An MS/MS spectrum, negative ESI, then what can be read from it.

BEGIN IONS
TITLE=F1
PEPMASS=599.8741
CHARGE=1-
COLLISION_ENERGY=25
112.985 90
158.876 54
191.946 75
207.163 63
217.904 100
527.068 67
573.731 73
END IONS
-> Reads as inorganic or metal-containing ion. Estimated probability 0.65. Eluted at 0.1 min.

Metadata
Organism or sample type: Homo sapiens
Instrument: ABI Sciex 6600 TripleTOF
Sample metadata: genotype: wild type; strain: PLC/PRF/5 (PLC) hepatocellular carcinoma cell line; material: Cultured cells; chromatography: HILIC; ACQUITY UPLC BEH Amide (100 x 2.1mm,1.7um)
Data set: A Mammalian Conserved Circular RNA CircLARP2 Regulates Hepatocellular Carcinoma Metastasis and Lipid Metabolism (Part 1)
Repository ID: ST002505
